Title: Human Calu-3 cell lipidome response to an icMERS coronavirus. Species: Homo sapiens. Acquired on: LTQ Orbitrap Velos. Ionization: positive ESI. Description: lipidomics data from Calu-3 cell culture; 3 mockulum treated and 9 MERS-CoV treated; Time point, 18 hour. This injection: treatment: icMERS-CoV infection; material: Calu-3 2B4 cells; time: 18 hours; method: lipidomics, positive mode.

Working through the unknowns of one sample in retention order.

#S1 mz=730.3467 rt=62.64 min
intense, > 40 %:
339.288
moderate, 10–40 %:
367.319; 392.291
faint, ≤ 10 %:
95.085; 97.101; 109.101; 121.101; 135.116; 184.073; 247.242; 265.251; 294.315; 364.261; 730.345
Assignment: Ranked ion formulas (unconfirmed): C31H56NO18+ (score 0.11, explains 100%); C49H48NO5+ (score 0.09, explains 100%). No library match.

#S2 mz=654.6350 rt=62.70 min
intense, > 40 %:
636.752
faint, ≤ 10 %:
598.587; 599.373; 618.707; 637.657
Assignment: Likely inorganic or metal-containing ion. (p = 0.65)

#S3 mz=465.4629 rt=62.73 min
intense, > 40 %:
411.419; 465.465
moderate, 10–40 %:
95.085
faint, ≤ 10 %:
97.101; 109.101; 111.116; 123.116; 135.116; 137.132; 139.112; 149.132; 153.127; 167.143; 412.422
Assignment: Best ion formula, uncertain: C31H61O2+. This ion alone may not settle the call. (p = 0.61).
Assigned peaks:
  95.085 C7H11+
  97.101 C7H13+
  109.101 C8H13+
  111.116 C8H15+
  123.116 C9H15+
  135.116 C10H15+
  137.132 C10H17+
  139.112 C9H15O+
  149.132 C11H17+
  153.127 C10H17O+
  167.143 C11H19O+
  411.419 C27H55O2+ loss of C4H6
  465.465 C31H61O2+ (precursor)

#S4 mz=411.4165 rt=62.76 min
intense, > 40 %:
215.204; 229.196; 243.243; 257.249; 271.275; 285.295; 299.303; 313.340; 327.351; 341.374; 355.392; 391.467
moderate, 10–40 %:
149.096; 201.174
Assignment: Best ion formula, uncertain: C27H55O2+. This scan alone may not settle the call. Some main peaks are unassigned, so the spectrum may be mixed.

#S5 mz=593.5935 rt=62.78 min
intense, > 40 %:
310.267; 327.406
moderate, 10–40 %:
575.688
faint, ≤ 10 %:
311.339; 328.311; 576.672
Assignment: Best ion formula, uncertain: C38H77N2O2+. This scan alone may not settle the call.

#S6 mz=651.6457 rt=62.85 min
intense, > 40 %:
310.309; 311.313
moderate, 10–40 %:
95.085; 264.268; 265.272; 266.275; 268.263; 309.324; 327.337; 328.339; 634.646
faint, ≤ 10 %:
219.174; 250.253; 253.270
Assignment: Likely inorganic or metal-containing ion. This scan alone may not settle the call. (p = 0.78)

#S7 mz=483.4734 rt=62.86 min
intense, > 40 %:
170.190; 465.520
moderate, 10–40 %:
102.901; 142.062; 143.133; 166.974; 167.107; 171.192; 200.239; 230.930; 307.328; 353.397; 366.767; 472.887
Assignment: Ion formula C31H63O3+; adduct and structure open. This scan alone may not settle the call.

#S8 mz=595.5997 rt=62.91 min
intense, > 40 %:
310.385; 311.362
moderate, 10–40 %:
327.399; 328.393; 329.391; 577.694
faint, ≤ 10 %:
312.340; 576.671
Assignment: Best ion formula, uncertain: C38H77N2O2+. What was isolated is the M+2 isotope of that ion.

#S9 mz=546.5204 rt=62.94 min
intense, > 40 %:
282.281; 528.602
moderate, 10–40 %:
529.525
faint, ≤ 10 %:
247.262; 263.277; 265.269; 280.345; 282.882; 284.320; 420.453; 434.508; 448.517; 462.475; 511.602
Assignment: Best ion formula, uncertain: C36H68NO2+.

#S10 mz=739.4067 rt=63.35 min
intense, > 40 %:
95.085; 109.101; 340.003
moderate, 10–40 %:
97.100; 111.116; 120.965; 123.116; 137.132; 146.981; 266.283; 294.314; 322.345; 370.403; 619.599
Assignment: Small ions: 137.132 C10H17+, 123.116 C9H15+, 111.116 C8H15+, 109.101 C8H13+, 97.100 C7H13+, 95.085 C7H11+. Ranked ion formulas (unconfirmed): C36H59N4O12+ (score 0.09, explains 77%). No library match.

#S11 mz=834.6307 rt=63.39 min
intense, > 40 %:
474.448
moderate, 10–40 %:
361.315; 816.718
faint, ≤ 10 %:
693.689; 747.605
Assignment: Best ion formula, uncertain: C49H89NO7P+. This scan alone may not settle the call.

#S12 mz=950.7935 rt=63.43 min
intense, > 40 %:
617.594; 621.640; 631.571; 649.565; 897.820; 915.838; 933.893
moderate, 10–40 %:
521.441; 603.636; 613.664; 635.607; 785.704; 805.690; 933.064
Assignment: Ion formula C57H108NO9+; adduct and structure open. This scan alone may not settle the call.

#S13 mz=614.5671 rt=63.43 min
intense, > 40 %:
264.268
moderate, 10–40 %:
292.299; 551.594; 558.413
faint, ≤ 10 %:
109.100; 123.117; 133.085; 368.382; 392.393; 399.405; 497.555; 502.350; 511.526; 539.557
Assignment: Ion formula C37H76NO5+; adduct and structure open. Likely class: Glycerolipids. This scan alone may not settle the call. (p = 0.92).
Assigned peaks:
  264.268 C18H34N+
  292.299 C20H38N+

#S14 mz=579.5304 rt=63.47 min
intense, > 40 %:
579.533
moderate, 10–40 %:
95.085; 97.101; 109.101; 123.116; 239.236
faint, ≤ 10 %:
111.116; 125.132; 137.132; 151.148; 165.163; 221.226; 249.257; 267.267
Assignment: Best ion formula, uncertain: C37H71O4+.
Assigned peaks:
  95.085 C7H11+
  97.101 C7H13+
  109.101 C8H13+
  111.116 C8H15+
  123.116 C9H15+
  125.132 C9H17+
  137.132 C10H17+
  151.148 C11H19+
  165.163 C12H21+
  221.226 C16H29+
  239.236 C16H31O+
  249.257 C18H33+
  267.267 C18H35O+
  579.533 C37H71O4+ (precursor)

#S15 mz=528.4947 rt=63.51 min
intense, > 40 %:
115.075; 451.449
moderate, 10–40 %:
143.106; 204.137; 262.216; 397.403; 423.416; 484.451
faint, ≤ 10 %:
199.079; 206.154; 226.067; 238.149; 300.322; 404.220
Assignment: Best ion formula, uncertain: C32H66NO4+. (p = 0.77).
Assigned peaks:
  115.075 C6H11O2+
  143.106 C8H15O2+
  262.216 C17H28NO+
  397.403 C26H53O2+ loss of C6H13NO2
  451.449 C30H59O2+ loss of C2H7NO2

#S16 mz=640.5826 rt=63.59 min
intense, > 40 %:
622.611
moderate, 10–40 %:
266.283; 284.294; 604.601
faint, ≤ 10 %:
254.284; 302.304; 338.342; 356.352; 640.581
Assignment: Ion formula C39H78NO5+; adduct and structure open. Some main peaks are unassigned, so the spectrum may be mixed.

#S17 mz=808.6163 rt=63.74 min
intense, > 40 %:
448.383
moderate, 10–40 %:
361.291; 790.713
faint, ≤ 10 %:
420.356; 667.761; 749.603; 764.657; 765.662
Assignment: Ion formula C47H87NO7P+; adduct and structure open. Likely class: Glycerophospholipids. This scan alone may not settle the call. (p = 0.97)

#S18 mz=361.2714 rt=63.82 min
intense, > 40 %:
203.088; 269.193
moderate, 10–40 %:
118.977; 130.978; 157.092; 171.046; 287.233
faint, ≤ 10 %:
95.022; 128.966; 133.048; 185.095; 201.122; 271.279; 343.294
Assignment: Ion formula C23H37O3+; adduct and structure open. This scan alone may not settle the call. Some main peaks are unassigned, so the spectrum may be mixed.

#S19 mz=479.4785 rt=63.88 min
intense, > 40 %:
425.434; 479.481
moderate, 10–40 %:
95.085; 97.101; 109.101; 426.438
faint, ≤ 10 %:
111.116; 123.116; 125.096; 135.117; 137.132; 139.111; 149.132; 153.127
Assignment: Best ion formula, uncertain: C32H63O2+. (p = 0.58).
Assigned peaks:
  95.085 C7H11+
  97.101 C7H13+
  109.101 C8H13+
  111.116 C8H15+
  123.116 C9H15+
  125.096 C8H13O+
  135.117 C10H15+
  137.132 C10H17+
  139.111 C9H15O+
  149.132 C11H17+
  153.127 C10H17O+
  425.434 C28H57O2+ loss of C4H6
  479.481 C32H63O2+ (precursor)

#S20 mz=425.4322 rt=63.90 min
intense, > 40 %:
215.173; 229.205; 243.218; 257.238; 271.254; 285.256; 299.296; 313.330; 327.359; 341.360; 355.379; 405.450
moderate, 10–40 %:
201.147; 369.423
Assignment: Best ion formula, uncertain: C28H57O2+. Some main peaks are unassigned, so the spectrum may be mixed.

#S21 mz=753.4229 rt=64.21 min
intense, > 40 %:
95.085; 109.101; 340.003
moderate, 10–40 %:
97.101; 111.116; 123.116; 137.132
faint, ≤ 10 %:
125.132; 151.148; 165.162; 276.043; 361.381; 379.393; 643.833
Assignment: Small ions: 137.132 C10H17+, 125.132 C9H17+, 123.116 C9H15+, 111.116 C8H15+, 109.101 C8H13+, 97.101 C7H13+, 95.085 C7H11+. No confident formula. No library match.

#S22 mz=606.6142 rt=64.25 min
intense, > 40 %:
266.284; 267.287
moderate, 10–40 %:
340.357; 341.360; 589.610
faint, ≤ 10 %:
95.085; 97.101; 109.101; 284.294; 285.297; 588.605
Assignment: Ion C40H80NO2+, likely [M+H]+ of C40H79NO2; structure open. (p = 0.89).
Chance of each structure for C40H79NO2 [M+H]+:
  N-[(E,2S,3R)-3-hydroxyoctadec-4-en-2-yl]docosanamide, CCCCCCCCCCCCCC=CC(O)C(C)NC(=O)CCCCCCCCCCCCCCCCCCCCC, p=30%
  none of these, p=70%
Assigned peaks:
  266.284 C18H36N+
  284.294 C18H38NO+
  340.357 C22H46NO+
  588.605 C40H78NO+ loss of H2O

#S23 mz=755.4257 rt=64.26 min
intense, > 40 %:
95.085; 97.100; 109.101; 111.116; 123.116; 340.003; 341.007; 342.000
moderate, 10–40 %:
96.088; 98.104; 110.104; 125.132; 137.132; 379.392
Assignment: Small ions: 137.132 C10H17+, 125.132 C9H17+, 123.116 C9H15+, 111.116 C8H15+, 109.101 C8H13+, 97.100 C7H13+, 95.085 C7H11+. Ranked ion formulas (unconfirmed): C41H64NaO11+ (score 0.14, explains 75%). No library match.

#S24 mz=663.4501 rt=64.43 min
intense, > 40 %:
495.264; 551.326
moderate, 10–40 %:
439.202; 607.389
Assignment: Likely Tris(2,4-di-tert-butylphenyl)phosphate, CC(C)(C)c1ccc(OP(=O)(Oc2ccc(C(C)(C)C)cc2C(C)(C)C)Oc2ccc(C(C)(C)C)cc2C(C)(C)C)c(C(C)(C)C)c1 or a close isomer (C42H63O4P, [M+H]+). Likely class: Organic phosphoric acids and derivatives. (p = 0.75).
Chance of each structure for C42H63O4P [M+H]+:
  Tris(2,4-di-tert-butylphenyl)phosphate, CC(C)(C)c1ccc(OP(=O)(Oc2ccc(C(C)(C)C)cc2C(C)(C)C)Oc2ccc(C(C)(C)C)cc2C(C)(C)C)c(C(C)(C)C)c1, p=40%
  tris(3,5-ditert-butylphenyl) phosphate, CC(C)(C)c1cc(OP(=O)(Oc2cc(C(C)(C)C)cc(C(C)(C)C)c2)Oc2cc(C(C)(C)C)cc(C(C)(C)C)c2)cc(C(C)(C)C)c1, p=4%
  none of these, p=56%
Assigned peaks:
  439.202 C26H32O4P+
  495.264 C30H40O4P+ loss of C12H24
  551.326 C34H48O4P+ loss of C8H16
  607.389 C38H56O4P+ loss of C4H8

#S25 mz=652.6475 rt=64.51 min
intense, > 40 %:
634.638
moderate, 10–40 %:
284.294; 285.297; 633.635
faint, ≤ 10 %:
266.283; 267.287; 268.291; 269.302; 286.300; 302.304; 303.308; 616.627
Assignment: Best ion formula, uncertain: C42H84NO3+. What was isolated is the M+2 isotope of that ion.

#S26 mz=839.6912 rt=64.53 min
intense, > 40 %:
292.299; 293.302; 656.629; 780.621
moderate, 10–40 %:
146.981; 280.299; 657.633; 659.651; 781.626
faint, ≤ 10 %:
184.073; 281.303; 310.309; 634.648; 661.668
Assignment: A weak lead: SM 42:0;O2, C47H97N2O6P, [M+Na]+. (p = 0.59).
Assigned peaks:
  146.981 C2H5NaO4P+
  280.299 C19H38N+
  292.299 C20H38N+
  310.309 C20H40NO+
  634.648 C42H84NO2+
  780.621 C44H88NNaO6P+ loss of C3H9N

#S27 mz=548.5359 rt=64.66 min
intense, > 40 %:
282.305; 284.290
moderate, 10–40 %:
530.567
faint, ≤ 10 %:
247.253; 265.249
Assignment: Best ion formula, uncertain: C36H70NO2+. Some main peaks are unassigned, so the spectrum may be mixed.

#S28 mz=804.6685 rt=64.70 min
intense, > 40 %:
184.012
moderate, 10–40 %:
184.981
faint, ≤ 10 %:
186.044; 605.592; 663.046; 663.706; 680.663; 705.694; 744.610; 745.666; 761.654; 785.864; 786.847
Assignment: Best ion formula, uncertain: C46H93NO7P+. What was isolated is the M+2 isotope of that ion. (p = 0.65)

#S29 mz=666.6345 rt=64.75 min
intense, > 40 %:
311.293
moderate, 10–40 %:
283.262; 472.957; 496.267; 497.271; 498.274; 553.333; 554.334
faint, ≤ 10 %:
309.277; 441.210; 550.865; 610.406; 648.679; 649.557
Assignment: Best ion formula, uncertain: C42H84NO4+.
